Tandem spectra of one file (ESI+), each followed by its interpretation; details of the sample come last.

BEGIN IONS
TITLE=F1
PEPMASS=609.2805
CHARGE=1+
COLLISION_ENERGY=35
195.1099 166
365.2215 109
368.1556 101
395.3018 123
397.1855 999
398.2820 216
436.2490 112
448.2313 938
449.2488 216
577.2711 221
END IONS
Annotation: [M+H]+ of C33H40N2O9; best candidate, uncertain: Reserpine, COC(=O)C1C2CC3c4[nH]c5cc(OC)ccc5c4CCN3CC2CC(OC(=O)c2cc(OC)c(OC)c(OC)c2)C1OC. This scan alone may not settle the call. Retention time: 50.2 min.
Structure candidates for C33H40N2O9 [M+H]+, most likely first: 52% Reserpine, COC(=O)C1C2CC3c4[nH]c5cc(OC)ccc5c4CCN3CC2CC(OC(=O)c2cc(OC)c(OC)c(OC)c2)C1OC | 14% Methoserpidine, COC(=O)C1C2CC3c4[nH]c5ccc(OC)cc5c4CCN3CC2CC(OC(=O)c2cc(OC)c(OC)c(OC)c2)C1OC | 34% other
Assigned peaks: 436.2490 = C27H34NO4+ | 398.2820 = C29H36N+ | 397.1855 = C20H29O8+ | 365.2215 = C23H29N2O2+

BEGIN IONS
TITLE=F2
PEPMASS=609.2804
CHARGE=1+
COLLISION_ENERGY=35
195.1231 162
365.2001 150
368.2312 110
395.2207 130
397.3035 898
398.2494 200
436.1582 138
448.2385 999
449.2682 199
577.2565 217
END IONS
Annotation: [M+H]+ of C33H40N2O9; best candidate, uncertain: Reserpine, COC(=O)C1C2CC3c4[nH]c5cc(OC)ccc5c4CCN3CC2CC(OC(=O)c2cc(OC)c(OC)c(OC)c2)C1OC. This scan alone may not settle the call. Retention time: 50.4 min.
Structure candidates for C33H40N2O9 [M+H]+, most likely first: 52% Reserpine, COC(=O)C1C2CC3c4[nH]c5cc(OC)ccc5c4CCN3CC2CC(OC(=O)c2cc(OC)c(OC)c(OC)c2)C1OC | 14% Methoserpidine, COC(=O)C1C2CC3c4[nH]c5ccc(OC)cc5c4CCN3CC2CC(OC(=O)c2cc(OC)c(OC)c(OC)c2)C1OC | 34% other
Assigned peaks: 577.2565 = C32H37N2O8+ loss of CH4O | 436.1582 = C21H26NO9+ | 398.2494 = C28H32NO+ | 365.2001 = C26H25N2+ | 195.1231 = C8H19O5+

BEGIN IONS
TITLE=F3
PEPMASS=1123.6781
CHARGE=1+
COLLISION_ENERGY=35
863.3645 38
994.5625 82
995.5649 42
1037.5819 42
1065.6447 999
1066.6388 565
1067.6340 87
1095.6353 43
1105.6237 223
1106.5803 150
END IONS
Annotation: Tentative composition C60H92N8NaO11+. Retention time: 50.1 min.

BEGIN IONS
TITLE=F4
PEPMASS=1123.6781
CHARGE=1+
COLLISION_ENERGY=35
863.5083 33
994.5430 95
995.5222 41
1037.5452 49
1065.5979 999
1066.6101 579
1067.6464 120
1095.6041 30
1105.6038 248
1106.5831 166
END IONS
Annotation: Tentatively Aureobasidin A, CCC(C)C1NC(=O)C2CCCN2C(=O)C(Cc2ccccc2)N(C)C(=O)C(Cc2ccccc2)NC(=O)C(C(C)C)N(C)C(=O)C(C(C)CC)OC(=O)C(C(C)(C)O)N(C)C(=O)C(CC(C)C)NC(=O)C(C(C)C)N(C)C1=O or a related isomer (C60H92N8O11, [M+Na]+). This scan alone may not settle the call. Retention time: 50.2 min.
Structure candidates for C60H92N8O11 [M+Na]+, most likely first: 14% Aureobasidin A, CCC(C)C1NC(=O)C2CCCN2C(=O)C(Cc2ccccc2)N(C)C(=O)C(Cc2ccccc2)NC(=O)C(C(C)C)N(C)C(=O)C(C(C)CC)OC(=O)C(C(C)(C)O)N(C)C(=O)C(CC(C)C)NC(=O)C(C(C)C)N(C)C1=O | 86% other
Assigned peaks: 1065.5979 = C56H82N8NaO11+ loss of C4H10 | 995.5222 = C51H72N8NaO11+ | 994.5430 = C54H77N5NaO11+

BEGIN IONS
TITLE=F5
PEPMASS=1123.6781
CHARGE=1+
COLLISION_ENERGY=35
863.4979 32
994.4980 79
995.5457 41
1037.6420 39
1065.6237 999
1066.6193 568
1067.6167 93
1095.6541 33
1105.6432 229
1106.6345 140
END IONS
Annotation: Tentatively Aureobasidin A, CCC(C)C1NC(=O)C2CCCN2C(=O)C(Cc2ccccc2)N(C)C(=O)C(Cc2ccccc2)NC(=O)C(C(C)C)N(C)C(=O)C(C(C)CC)OC(=O)C(C(C)(C)O)N(C)C(=O)C(CC(C)C)NC(=O)C(C(C)C)N(C)C1=O or a related isomer (C60H92N8O11, [M+Na]+). This scan alone may not settle the call. Retention time: 50.0 min.
Structure candidates for C60H92N8O11 [M+Na]+, most likely first: 68% Aureobasidin A, CCC(C)C1NC(=O)C2CCCN2C(=O)C(Cc2ccccc2)N(C)C(=O)C(Cc2ccccc2)NC(=O)C(C(C)C)N(C)C(=O)C(C(C)CC)OC(=O)C(C(C)(C)O)N(C)C(=O)C(CC(C)C)NC(=O)C(C(C)C)N(C)C1=O | 32% other
Assigned peaks: 1067.6167 = C56H84N8NaO11+ loss of C4H8 | 1066.6193 = C57H85N7NaO11+ loss of C3H7N | 1065.6237 = C58H86N6NaO11+ loss of C2H6N2 | 995.5457 = C53H76N6NaO11+

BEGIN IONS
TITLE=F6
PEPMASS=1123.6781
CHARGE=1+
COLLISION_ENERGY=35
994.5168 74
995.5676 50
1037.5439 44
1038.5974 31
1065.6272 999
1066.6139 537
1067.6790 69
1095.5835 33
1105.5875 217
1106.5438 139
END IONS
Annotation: C60H92N8NaO11+; most likely C60H92N8O11 as [M+Na]+. No structure assigned. This scan alone may not settle the call. Retention time: 50.3 min.
Structure candidates for C60H92N8O11 [M+Na]+, most likely first: 29% Aureobasidin A, CCC(C)C1NC(=O)C2CCCN2C(=O)C(Cc2ccccc2)N(C)C(=O)C(Cc2ccccc2)NC(=O)C(C(C)C)N(C)C(=O)C(C(C)CC)OC(=O)C(C(C)(C)O)N(C)C(=O)C(CC(C)C)NC(=O)C(C(C)C)N(C)C1=O | 71% other
Assigned peaks: 1066.6139 = C57H85N7NaO11+ loss of C3H7N

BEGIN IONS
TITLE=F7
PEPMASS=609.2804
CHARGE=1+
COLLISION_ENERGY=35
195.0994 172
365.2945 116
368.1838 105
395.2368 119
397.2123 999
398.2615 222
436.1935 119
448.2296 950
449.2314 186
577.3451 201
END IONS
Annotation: [M+H]+ of C33H40N2O9; best candidate, uncertain: Reserpine, COC(=O)C1C2CC3c4[nH]c5cc(OC)ccc5c4CCN3CC2CC(OC(=O)c2cc(OC)c(OC)c(OC)c2)C1OC. Retention time: 50.1 min.
Structure candidates for C33H40N2O9 [M+H]+, most likely first: 56% Reserpine, COC(=O)C1C2CC3c4[nH]c5cc(OC)ccc5c4CCN3CC2CC(OC(=O)c2cc(OC)c(OC)c(OC)c2)C1OC | 6% Methoserpidine, COC(=O)C1C2CC3c4[nH]c5ccc(OC)cc5c4CCN3CC2CC(OC(=O)c2cc(OC)c(OC)c(OC)c2)C1OC | 38% other
Assigned peaks: 436.1935 = C22H30NO8+ | 368.1838 = C22H26NO4+ | 365.2945 = C25H37N2+ | 195.0994 = C6H15N2O5+

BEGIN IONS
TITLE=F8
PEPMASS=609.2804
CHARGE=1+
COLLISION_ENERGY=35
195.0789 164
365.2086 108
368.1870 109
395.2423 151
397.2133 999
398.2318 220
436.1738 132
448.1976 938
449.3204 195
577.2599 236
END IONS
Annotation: [M+H]+ of C33H40N2O9; best candidate, uncertain: Reserpine, COC(=O)C1C2CC3c4[nH]c5cc(OC)ccc5c4CCN3CC2CC(OC(=O)c2cc(OC)c(OC)c(OC)c2)C1OC. Retention time: 50.3 min.
Structure candidates for C33H40N2O9 [M+H]+, most likely first: 56% Reserpine, COC(=O)C1C2CC3c4[nH]c5cc(OC)ccc5c4CCN3CC2CC(OC(=O)c2cc(OC)c(OC)c(OC)c2)C1OC | 17% Methoserpidine, COC(=O)C1C2CC3c4[nH]c5ccc(OC)cc5c4CCN3CC2CC(OC(=O)c2cc(OC)c(OC)c(OC)c2)C1OC | 27% other
Assigned peaks: 577.2599 = C32H37N2O8+ loss of CH4O | 448.1976 = C23H30NO8+ | 436.1738 = C25H26NO6+ | 398.2318 = C24H32NO4+ | 368.1870 = C22H26NO4+ | 195.0789 = C14H11O+

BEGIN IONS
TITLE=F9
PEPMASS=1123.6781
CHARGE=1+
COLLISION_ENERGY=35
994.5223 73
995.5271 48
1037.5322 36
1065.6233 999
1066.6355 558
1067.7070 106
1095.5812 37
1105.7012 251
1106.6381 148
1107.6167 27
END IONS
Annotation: Tentatively Aureobasidin A, CCC(C)C1NC(=O)C2CCCN2C(=O)C(Cc2ccccc2)N(C)C(=O)C(Cc2ccccc2)NC(=O)C(C(C)C)N(C)C(=O)C(C(C)CC)OC(=O)C(C(C)(C)O)N(C)C(=O)C(CC(C)C)NC(=O)C(C(C)C)N(C)C1=O or a related isomer (C60H92N8O11, [M+Na]+). Retention time: 50.1 min.
Structure candidates for C60H92N8O11 [M+Na]+, most likely first: 21% Aureobasidin A, CCC(C)C1NC(=O)C2CCCN2C(=O)C(Cc2ccccc2)N(C)C(=O)C(Cc2ccccc2)NC(=O)C(C(C)C)N(C)C(=O)C(C(C)CC)OC(=O)C(C(C)(C)O)N(C)C(=O)C(CC(C)C)NC(=O)C(C(C)C)N(C)C1=O | 79% other
Assigned peaks: 1065.6233 = C58H86N6NaO11+ loss of C2H6N2 | 995.5271 = C51H72N8NaO11+ | 994.5223 = C52H73N7NaO11+

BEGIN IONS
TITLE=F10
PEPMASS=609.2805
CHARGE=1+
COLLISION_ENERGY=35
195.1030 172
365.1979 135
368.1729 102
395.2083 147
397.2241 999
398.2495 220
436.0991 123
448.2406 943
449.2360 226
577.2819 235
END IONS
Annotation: [M+H]+ of C33H40N2O9; best candidate, uncertain: Reserpine, COC(=O)C1C2CC3c4[nH]c5cc(OC)ccc5c4CCN3CC2CC(OC(=O)c2cc(OC)c(OC)c(OC)c2)C1OC. This scan alone may not settle the call. Retention time: 50.1 min.
Structure candidates for C33H40N2O9 [M+H]+, most likely first: 57% Reserpine, COC(=O)C1C2CC3c4[nH]c5cc(OC)ccc5c4CCN3CC2CC(OC(=O)c2cc(OC)c(OC)c(OC)c2)C1OC | 12% Methoserpidine, COC(=O)C1C2CC3c4[nH]c5ccc(OC)cc5c4CCN3CC2CC(OC(=O)c2cc(OC)c(OC)c(OC)c2)C1OC | 31% other
Assigned peaks: 436.0991 = C23H18NO8+ | 398.2495 = C28H32NO+ | 195.1030 = C11H15O3+

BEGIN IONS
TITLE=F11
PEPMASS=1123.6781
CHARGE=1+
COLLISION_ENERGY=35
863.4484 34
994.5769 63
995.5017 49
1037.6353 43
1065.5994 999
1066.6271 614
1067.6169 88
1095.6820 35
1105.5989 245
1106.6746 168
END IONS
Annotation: Tentatively Aureobasidin A, CCC(C)C1NC(=O)C2CCCN2C(=O)C(Cc2ccccc2)N(C)C(=O)C(Cc2ccccc2)NC(=O)C(C(C)C)N(C)C(=O)C(C(C)CC)OC(=O)C(C(C)(C)O)N(C)C(=O)C(CC(C)C)NC(=O)C(C(C)C)N(C)C1=O or a related isomer (C60H92N8O11, [M+Na]+). This scan alone may not settle the call. Retention time: 50.3 min.
Structure candidates for C60H92N8O11 [M+Na]+, most likely first: 14% Aureobasidin A, CCC(C)C1NC(=O)C2CCCN2C(=O)C(Cc2ccccc2)N(C)C(=O)C(Cc2ccccc2)NC(=O)C(C(C)C)N(C)C(=O)C(C(C)CC)OC(=O)C(C(C)(C)O)N(C)C(=O)C(CC(C)C)NC(=O)C(C(C)C)N(C)C1=O | 86% other
Assigned peaks: 1067.6169 = C56H84N8NaO11+ loss of C4H8 | 1066.6271 = C57H85N7NaO11+ loss of C3H7N | 1065.5994 = C56H82N8NaO11+ loss of C4H10

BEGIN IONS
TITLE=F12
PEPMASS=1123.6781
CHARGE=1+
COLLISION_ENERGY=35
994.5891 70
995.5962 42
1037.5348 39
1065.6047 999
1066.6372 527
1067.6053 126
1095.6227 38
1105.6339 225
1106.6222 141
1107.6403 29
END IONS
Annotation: Tentatively Aureobasidin A, CCC(C)C1NC(=O)C2CCCN2C(=O)C(Cc2ccccc2)N(C)C(=O)C(Cc2ccccc2)NC(=O)C(C(C)C)N(C)C(=O)C(C(C)CC)OC(=O)C(C(C)(C)O)N(C)C(=O)C(CC(C)C)NC(=O)C(C(C)C)N(C)C1=O or a related isomer (C60H92N8O11, [M+Na]+). This scan alone may not settle the call. Retention time: 50.2 min.
Structure candidates for C60H92N8O11 [M+Na]+, most likely first: 68% Aureobasidin A, CCC(C)C1NC(=O)C2CCCN2C(=O)C(Cc2ccccc2)N(C)C(=O)C(Cc2ccccc2)NC(=O)C(C(C)C)N(C)C(=O)C(C(C)CC)OC(=O)C(C(C)(C)O)N(C)C(=O)C(CC(C)C)NC(=O)C(C(C)C)N(C)C1=O | 32% other
Assigned peaks: 1067.6053 = C56H84N8NaO11+ loss of C4H8 | 1066.6372 = C59H89N5NaO11+ loss of CH3N3 | 1065.6047 = C56H82N8NaO11+ loss of C4H10

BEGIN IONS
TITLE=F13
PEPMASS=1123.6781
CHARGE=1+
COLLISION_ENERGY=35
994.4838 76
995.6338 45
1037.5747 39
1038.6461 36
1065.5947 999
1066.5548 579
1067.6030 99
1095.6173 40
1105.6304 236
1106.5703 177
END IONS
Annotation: Tentatively Aureobasidin A, CCC(C)C1NC(=O)C2CCCN2C(=O)C(Cc2ccccc2)N(C)C(=O)C(Cc2ccccc2)NC(=O)C(C(C)C)N(C)C(=O)C(C(C)CC)OC(=O)C(C(C)(C)O)N(C)C(=O)C(CC(C)C)NC(=O)C(C(C)C)N(C)C1=O or a related isomer (C60H92N8O11, [M+Na]+). This scan alone may not settle the call. Retention time: 50.4 min.
Structure candidates for C60H92N8O11 [M+Na]+, most likely first: 14% Aureobasidin A, CCC(C)C1NC(=O)C2CCCN2C(=O)C(Cc2ccccc2)N(C)C(=O)C(Cc2ccccc2)NC(=O)C(C(C)C)N(C)C(=O)C(C(C)CC)OC(=O)C(C(C)(C)O)N(C)C(=O)C(CC(C)C)NC(=O)C(C(C)C)N(C)C1=O | 86% other
Assigned peaks: 1065.5947 = C56H82N8NaO11+ loss of C4H10

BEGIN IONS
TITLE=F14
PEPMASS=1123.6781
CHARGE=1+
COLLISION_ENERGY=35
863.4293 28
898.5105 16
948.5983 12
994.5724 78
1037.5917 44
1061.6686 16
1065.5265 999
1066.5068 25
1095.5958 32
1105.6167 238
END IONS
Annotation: Tentative composition C60H92N8NaO11+. This scan alone may not settle the call. Some main peaks are unassigned, so the spectrum may be mixed. Retention time: 50.0 min.

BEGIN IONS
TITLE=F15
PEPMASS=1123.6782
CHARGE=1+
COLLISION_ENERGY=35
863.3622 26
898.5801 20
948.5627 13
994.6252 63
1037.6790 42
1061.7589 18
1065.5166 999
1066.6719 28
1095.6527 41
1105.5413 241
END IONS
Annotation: Tentative composition C60H92N8NaO11+. This scan alone may not settle the call. Some main peaks are unassigned, so the spectrum may be mixed. Retention time: 50.2 min.

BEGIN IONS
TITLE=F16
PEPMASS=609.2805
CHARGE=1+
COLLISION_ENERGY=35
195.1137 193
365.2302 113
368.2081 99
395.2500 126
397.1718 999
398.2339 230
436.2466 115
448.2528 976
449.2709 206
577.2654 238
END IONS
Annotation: [M+H]+ of C33H40N2O9; best candidate, uncertain: Reserpine, COC(=O)C1C2CC3c4[nH]c5cc(OC)ccc5c4CCN3CC2CC(OC(=O)c2cc(OC)c(OC)c(OC)c2)C1OC. This scan alone may not settle the call. Retention time: 50.1 min.
Structure candidates for C33H40N2O9 [M+H]+, most likely first: 55% Reserpine, COC(=O)C1C2CC3c4[nH]c5cc(OC)ccc5c4CCN3CC2CC(OC(=O)c2cc(OC)c(OC)c(OC)c2)C1OC | 4% Methoserpidine, COC(=O)C1C2CC3c4[nH]c5ccc(OC)cc5c4CCN3CC2CC(OC(=O)c2cc(OC)c(OC)c(OC)c2)C1OC | 41% other
Assigned peaks: 449.2709 = C29H37O4+ | 436.2466 = C27H34NO4+ | 398.2339 = C24H32NO4+ | 395.2500 = C28H31N2+ | 368.2081 = C19H30NO6+ | 195.1137 = C10H15N2O2+

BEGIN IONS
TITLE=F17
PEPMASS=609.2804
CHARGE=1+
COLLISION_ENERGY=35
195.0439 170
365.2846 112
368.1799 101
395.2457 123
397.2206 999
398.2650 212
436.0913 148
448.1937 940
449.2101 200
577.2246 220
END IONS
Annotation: [M+H]+ of C33H40N2O9; best candidate, uncertain: Reserpine, COC(=O)C1C2CC3c4[nH]c5cc(OC)ccc5c4CCN3CC2CC(OC(=O)c2cc(OC)c(OC)c(OC)c2)C1OC. Retention time: 50.4 min.
Structure candidates for C33H40N2O9 [M+H]+, most likely first: 56% Reserpine, COC(=O)C1C2CC3c4[nH]c5cc(OC)ccc5c4CCN3CC2CC(OC(=O)c2cc(OC)c(OC)c(OC)c2)C1OC | 44% other
Assigned peaks: 365.2846 = C26H37O+ | 195.0439 = C13H7O2+

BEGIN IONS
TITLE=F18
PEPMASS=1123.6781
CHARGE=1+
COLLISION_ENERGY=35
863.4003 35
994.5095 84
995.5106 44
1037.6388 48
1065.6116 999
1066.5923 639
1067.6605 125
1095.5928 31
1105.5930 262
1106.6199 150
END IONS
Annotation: Tentative composition C60H92N8NaO11+. This scan alone may not settle the call. Retention time: 49.9 min.

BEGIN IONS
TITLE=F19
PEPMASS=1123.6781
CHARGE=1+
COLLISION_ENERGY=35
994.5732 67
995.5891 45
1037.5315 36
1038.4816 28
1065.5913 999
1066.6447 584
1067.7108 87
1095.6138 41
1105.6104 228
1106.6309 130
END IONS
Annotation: Tentatively Aureobasidin A, CCC(C)C1NC(=O)C2CCCN2C(=O)C(Cc2ccccc2)N(C)C(=O)C(Cc2ccccc2)NC(=O)C(C(C)C)N(C)C(=O)C(C(C)CC)OC(=O)C(C(C)(C)O)N(C)C(=O)C(CC(C)C)NC(=O)C(C(C)C)N(C)C1=O or a related isomer (C60H92N8O11, [M+Na]+). This scan alone may not settle the call. Retention time: 50.2 min.
Structure candidates for C60H92N8O11 [M+Na]+, most likely first: 68% Aureobasidin A, CCC(C)C1NC(=O)C2CCCN2C(=O)C(Cc2ccccc2)N(C)C(=O)C(Cc2ccccc2)NC(=O)C(C(C)C)N(C)C(=O)C(C(C)CC)OC(=O)C(C(C)(C)O)N(C)C(=O)C(CC(C)C)NC(=O)C(C(C)C)N(C)C1=O | 32% other
Assigned peaks: 1066.6447 = C59H89N5NaO11+ loss of CH3N3 | 1065.5913 = C56H82N8NaO11+ loss of C4H10

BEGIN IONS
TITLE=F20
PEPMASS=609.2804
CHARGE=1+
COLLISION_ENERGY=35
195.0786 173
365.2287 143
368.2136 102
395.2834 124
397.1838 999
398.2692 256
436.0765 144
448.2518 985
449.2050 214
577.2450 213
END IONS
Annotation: [M+H]+ of C33H40N2O9; best candidate, uncertain: Reserpine, COC(=O)C1C2CC3c4[nH]c5cc(OC)ccc5c4CCN3CC2CC(OC(=O)c2cc(OC)c(OC)c(OC)c2)C1OC. This scan alone may not settle the call. Retention time: 50.3 min.
Structure candidates for C33H40N2O9 [M+H]+, most likely first: 52% Reserpine, COC(=O)C1C2CC3c4[nH]c5cc(OC)ccc5c4CCN3CC2CC(OC(=O)c2cc(OC)c(OC)c(OC)c2)C1OC | 14% Methoserpidine, COC(=O)C1C2CC3c4[nH]c5ccc(OC)cc5c4CCN3CC2CC(OC(=O)c2cc(OC)c(OC)c(OC)c2)C1OC | 34% other
Assigned peaks: 449.2050 = C26H29N2O5+ | 398.2692 = C25H36NO3+ | 397.1838 = C20H29O8+ | 195.0786 = C14H11O+

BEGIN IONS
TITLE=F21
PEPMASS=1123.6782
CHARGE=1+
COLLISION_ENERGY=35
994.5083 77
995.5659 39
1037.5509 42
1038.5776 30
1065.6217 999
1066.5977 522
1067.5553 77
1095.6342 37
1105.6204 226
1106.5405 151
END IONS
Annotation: C60H92N8NaO11+; most likely C60H92N8O11 as [M+Na]+. No structure assigned. Retention time: 50.1 min.
Structure candidates for C60H92N8O11 [M+Na]+, most likely first: 30% Aureobasidin A, CCC(C)C1NC(=O)C2CCCN2C(=O)C(Cc2ccccc2)N(C)C(=O)C(Cc2ccccc2)NC(=O)C(C(C)C)N(C)C(=O)C(C(C)CC)OC(=O)C(C(C)(C)O)N(C)C(=O)C(CC(C)C)NC(=O)C(C(C)C)N(C)C1=O | 70% other
Assigned peaks: 1065.6217 = C58H86N6NaO11+ loss of C2H6N2

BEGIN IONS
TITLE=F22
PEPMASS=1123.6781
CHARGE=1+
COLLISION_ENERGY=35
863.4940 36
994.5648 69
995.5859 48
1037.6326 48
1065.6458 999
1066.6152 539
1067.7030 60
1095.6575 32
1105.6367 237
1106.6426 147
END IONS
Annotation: Tentative composition C60H92N8NaO11+. Retention time: 50.3 min.

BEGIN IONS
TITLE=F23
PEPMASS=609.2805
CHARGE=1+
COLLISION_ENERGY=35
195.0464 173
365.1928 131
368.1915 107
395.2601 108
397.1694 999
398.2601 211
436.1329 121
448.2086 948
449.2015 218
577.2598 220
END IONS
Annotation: [M+H]+ of C33H40N2O9; best candidate, uncertain: Reserpine, COC(=O)C1C2CC3c4[nH]c5cc(OC)ccc5c4CCN3CC2CC(OC(=O)c2cc(OC)c(OC)c(OC)c2)C1OC. This scan alone may not settle the call. Retention time: 50.0 min.
Structure candidates for C33H40N2O9 [M+H]+, most likely first: 52% Reserpine, COC(=O)C1C2CC3c4[nH]c5cc(OC)ccc5c4CCN3CC2CC(OC(=O)c2cc(OC)c(OC)c(OC)c2)C1OC | 13% Methoserpidine, COC(=O)C1C2CC3c4[nH]c5ccc(OC)cc5c4CCN3CC2CC(OC(=O)c2cc(OC)c(OC)c(OC)c2)C1OC | 35% other
Assigned peaks: 577.2598 = C32H37N2O8+ loss of CH4O | 395.2601 = C26H35O3+ | 368.1915 = C15H30NO9+

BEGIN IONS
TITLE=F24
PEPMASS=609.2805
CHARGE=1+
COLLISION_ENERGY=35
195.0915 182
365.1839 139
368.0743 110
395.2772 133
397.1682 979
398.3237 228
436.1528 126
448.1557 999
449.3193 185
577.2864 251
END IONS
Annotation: [M+H]+ of C33H40N2O9; best candidate, uncertain: Reserpine, COC(=O)C1C2CC3c4[nH]c5cc(OC)ccc5c4CCN3CC2CC(OC(=O)c2cc(OC)c(OC)c(OC)c2)C1OC. This scan alone may not settle the call. Retention time: 49.9 min.
Structure candidates for C33H40N2O9 [M+H]+, most likely first: 51% Reserpine, COC(=O)C1C2CC3c4[nH]c5cc(OC)ccc5c4CCN3CC2CC(OC(=O)c2cc(OC)c(OC)c(OC)c2)C1OC | 8% Methoserpidine, COC(=O)C1C2CC3c4[nH]c5ccc(OC)cc5c4CCN3CC2CC(OC(=O)c2cc(OC)c(OC)c(OC)c2)C1OC | 41% other
Assigned peaks: 368.0743 = C19H14NO7+ | 195.0915 = C13H11N2+

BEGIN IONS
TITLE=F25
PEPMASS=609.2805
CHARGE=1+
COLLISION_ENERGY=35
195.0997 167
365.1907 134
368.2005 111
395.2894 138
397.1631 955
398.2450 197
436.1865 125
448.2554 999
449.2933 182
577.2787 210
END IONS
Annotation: Tentative composition C33H41N2O9+. This scan alone may not settle the call. Retention time: 50.2 min.
Assigned peaks: 368.2005 = C26H26NO+ | 195.0997 = C11H15O3+

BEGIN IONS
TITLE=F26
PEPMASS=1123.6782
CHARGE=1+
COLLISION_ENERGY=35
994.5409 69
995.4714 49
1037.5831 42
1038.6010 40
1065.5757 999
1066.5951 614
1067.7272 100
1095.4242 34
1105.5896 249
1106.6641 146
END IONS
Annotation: Tentative composition C60H92N8NaO11+. This scan alone may not settle the call. Some main peaks are unassigned, so the spectrum may be mixed. Retention time: 50.3 min.

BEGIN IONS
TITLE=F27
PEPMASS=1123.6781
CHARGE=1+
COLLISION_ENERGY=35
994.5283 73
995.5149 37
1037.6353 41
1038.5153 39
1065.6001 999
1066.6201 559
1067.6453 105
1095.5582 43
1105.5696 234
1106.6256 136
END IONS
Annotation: Tentatively Aureobasidin A, CCC(C)C1NC(=O)C2CCCN2C(=O)C(Cc2ccccc2)N(C)C(=O)C(Cc2ccccc2)NC(=O)C(C(C)C)N(C)C(=O)C(C(C)CC)OC(=O)C(C(C)(C)O)N(C)C(=O)C(CC(C)C)NC(=O)C(C(C)C)N(C)C1=O or a related isomer (C60H92N8O11, [M+Na]+). This scan alone may not settle the call. Retention time: 50.4 min.
Structure candidates for C60H92N8O11 [M+Na]+, most likely first: 14% Aureobasidin A, CCC(C)C1NC(=O)C2CCCN2C(=O)C(Cc2ccccc2)N(C)C(=O)C(Cc2ccccc2)NC(=O)C(C(C)C)N(C)C(=O)C(C(C)CC)OC(=O)C(C(C)(C)O)N(C)C(=O)C(CC(C)C)NC(=O)C(C(C)C)N(C)C1=O | 86% other
Assigned peaks: 1066.6201 = C57H85N7NaO11+ loss of C3H7N | 1065.6001 = C56H82N8NaO11+ loss of C4H10 | 994.5283 = C52H73N7NaO11+

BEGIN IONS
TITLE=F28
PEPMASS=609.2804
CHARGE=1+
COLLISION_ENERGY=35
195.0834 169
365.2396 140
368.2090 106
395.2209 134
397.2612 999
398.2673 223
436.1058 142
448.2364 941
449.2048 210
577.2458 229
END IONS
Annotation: [M+H]+ of C33H40N2O9; best candidate, uncertain: Reserpine, COC(=O)C1C2CC3c4[nH]c5cc(OC)ccc5c4CCN3CC2CC(OC(=O)c2cc(OC)c(OC)c(OC)c2)C1OC. This scan alone may not settle the call. Retention time: 50.2 min.
Structure candidates for C33H40N2O9 [M+H]+, most likely first: 52% Reserpine, COC(=O)C1C2CC3c4[nH]c5cc(OC)ccc5c4CCN3CC2CC(OC(=O)c2cc(OC)c(OC)c(OC)c2)C1OC | 14% Methoserpidine, COC(=O)C1C2CC3c4[nH]c5ccc(OC)cc5c4CCN3CC2CC(OC(=O)c2cc(OC)c(OC)c(OC)c2)C1OC | 34% other
Assigned peaks: 449.2048 = C26H29N2O5+ | 436.1058 = C23H18NO8+

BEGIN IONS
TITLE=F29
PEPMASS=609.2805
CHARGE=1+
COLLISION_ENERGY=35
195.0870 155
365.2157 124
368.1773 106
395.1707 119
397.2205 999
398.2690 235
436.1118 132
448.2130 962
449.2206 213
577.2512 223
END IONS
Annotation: [M+H]+ of C33H40N2O9; best candidate, uncertain: Reserpine, COC(=O)C1C2CC3c4[nH]c5cc(OC)ccc5c4CCN3CC2CC(OC(=O)c2cc(OC)c(OC)c(OC)c2)C1OC. This scan alone may not settle the call. Retention time: 50.3 min.
Structure candidates for C33H40N2O9 [M+H]+, most likely first: 69% Reserpine, COC(=O)C1C2CC3c4[nH]c5cc(OC)ccc5c4CCN3CC2CC(OC(=O)c2cc(OC)c(OC)c(OC)c2)C1OC | 11% Methoserpidine, COC(=O)C1C2CC3c4[nH]c5ccc(OC)cc5c4CCN3CC2CC(OC(=O)c2cc(OC)c(OC)c(OC)c2)C1OC | 20% other
Assigned peaks: 577.2512 = C32H37N2O8+ loss of CH4O | 448.2130 = C27H30NO5+ | 398.2690 = C25H36NO3+ | 395.1707 = C20H27O8+ | 365.2157 = C17H33O8+ | 195.0870 = C7H15O6+

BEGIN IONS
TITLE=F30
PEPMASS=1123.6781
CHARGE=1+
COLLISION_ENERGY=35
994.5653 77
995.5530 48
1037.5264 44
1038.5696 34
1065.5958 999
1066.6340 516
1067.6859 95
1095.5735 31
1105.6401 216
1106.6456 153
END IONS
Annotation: Tentatively Aureobasidin A, CCC(C)C1NC(=O)C2CCCN2C(=O)C(Cc2ccccc2)N(C)C(=O)C(Cc2ccccc2)NC(=O)C(C(C)C)N(C)C(=O)C(C(C)CC)OC(=O)C(C(C)(C)O)N(C)C(=O)C(CC(C)C)NC(=O)C(C(C)C)N(C)C1=O or a related isomer (C60H92N8O11, [M+Na]+). This scan alone may not settle the call. Retention time: 50.1 min.
Structure candidates for C60H92N8O11 [M+Na]+, most likely first: 68% Aureobasidin A, CCC(C)C1NC(=O)C2CCCN2C(=O)C(Cc2ccccc2)N(C)C(=O)C(Cc2ccccc2)NC(=O)C(C(C)C)N(C)C(=O)C(C(C)CC)OC(=O)C(C(C)(C)O)N(C)C(=O)C(CC(C)C)NC(=O)C(C(C)C)N(C)C1=O | 32% other
Assigned peaks: 1106.6456 = C60H89N7NaO11+ loss of NH3 | 1065.5958 = C56H82N8NaO11+ loss of C4H10

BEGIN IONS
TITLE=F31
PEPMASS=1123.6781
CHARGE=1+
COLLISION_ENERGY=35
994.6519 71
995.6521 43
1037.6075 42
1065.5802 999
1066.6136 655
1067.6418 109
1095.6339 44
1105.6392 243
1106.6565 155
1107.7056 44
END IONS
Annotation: Tentative composition C60H92N8NaO11+. This scan alone may not settle the call. Retention time: 50.0 min.
Assigned peaks: 1106.6565 = C60H89N7NaO11+ loss of NH3 | 1066.6136 = C57H85N7NaO11+ loss of C3H7N

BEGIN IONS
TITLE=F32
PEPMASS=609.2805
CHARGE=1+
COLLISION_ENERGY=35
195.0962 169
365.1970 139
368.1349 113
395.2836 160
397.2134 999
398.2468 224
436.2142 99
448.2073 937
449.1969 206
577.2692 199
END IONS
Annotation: [M+H]+ of C33H40N2O9; best candidate, uncertain: Reserpine, COC(=O)C1C2CC3c4[nH]c5cc(OC)ccc5c4CCN3CC2CC(OC(=O)c2cc(OC)c(OC)c(OC)c2)C1OC. Likely class: Corynanthean-type alkaloids. Retention time: 50.0 min.
Structure candidates for C33H40N2O9 [M+H]+, most likely first: 56% Reserpine, COC(=O)C1C2CC3c4[nH]c5cc(OC)ccc5c4CCN3CC2CC(OC(=O)c2cc(OC)c(OC)c(OC)c2)C1OC | 7% Methoserpidine, COC(=O)C1C2CC3c4[nH]c5ccc(OC)cc5c4CCN3CC2CC(OC(=O)c2cc(OC)c(OC)c(OC)c2)C1OC | 37% other
Assigned peaks: 449.1969 = C27H29O6+ | 436.2142 = C26H30NO5+ | 398.2468 = C28H32NO+ | 368.1349 = C17H22NO8+ | 365.1970 = C20H29O6+ | 195.0962 = C6H15N2O5+

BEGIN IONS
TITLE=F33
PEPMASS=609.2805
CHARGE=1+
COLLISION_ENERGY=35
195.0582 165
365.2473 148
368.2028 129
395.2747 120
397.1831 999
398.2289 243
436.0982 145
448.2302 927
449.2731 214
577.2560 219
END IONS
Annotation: [M+H]+ of C33H40N2O9; best candidate, uncertain: Reserpine, COC(=O)C1C2CC3c4[nH]c5cc(OC)ccc5c4CCN3CC2CC(OC(=O)c2cc(OC)c(OC)c(OC)c2)C1OC. This scan alone may not settle the call. Retention time: 50.0 min.
Structure candidates for C33H40N2O9 [M+H]+, most likely first: 51% Reserpine, COC(=O)C1C2CC3c4[nH]c5cc(OC)ccc5c4CCN3CC2CC(OC(=O)c2cc(OC)c(OC)c(OC)c2)C1OC | 11% Methoserpidine, COC(=O)C1C2CC3c4[nH]c5ccc(OC)cc5c4CCN3CC2CC(OC(=O)c2cc(OC)c(OC)c(OC)c2)C1OC | 38% other
Assigned peaks: 577.2560 = C32H37N2O8+ loss of CH4O | 395.2747 = C30H35+ | 368.2028 = C26H26NO+ | 365.2473 = C25H33O2+

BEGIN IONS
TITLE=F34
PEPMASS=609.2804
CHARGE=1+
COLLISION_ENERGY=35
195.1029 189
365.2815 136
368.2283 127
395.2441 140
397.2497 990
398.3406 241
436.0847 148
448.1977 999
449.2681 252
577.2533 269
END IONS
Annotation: [M+H]+ of C33H40N2O9; best candidate, uncertain: Reserpine, COC(=O)C1C2CC3c4[nH]c5cc(OC)ccc5c4CCN3CC2CC(OC(=O)c2cc(OC)c(OC)c(OC)c2)C1OC. This scan alone may not settle the call. Retention time: 50.2 min.
Structure candidates for C33H40N2O9 [M+H]+, most likely first: 70% Reserpine, COC(=O)C1C2CC3c4[nH]c5cc(OC)ccc5c4CCN3CC2CC(OC(=O)c2cc(OC)c(OC)c(OC)c2)C1OC | 11% Methoserpidine, COC(=O)C1C2CC3c4[nH]c5ccc(OC)cc5c4CCN3CC2CC(OC(=O)c2cc(OC)c(OC)c(OC)c2)C1OC | 19% other
Assigned peaks: 577.2533 = C32H37N2O8+ loss of CH4O | 448.1977 = C23H30NO8+ | 395.2441 = C22H35O6+ | 195.1029 = C11H15O3+

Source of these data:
Organism listed for the study: Cucurbita maxima
Acquired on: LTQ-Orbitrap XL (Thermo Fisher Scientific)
Sample: isolate: KDRI2022_SE67_CM0001; organism: Cucurbita maxima; treatment: raw
Dataset: LC-MS analysis of boiled squash
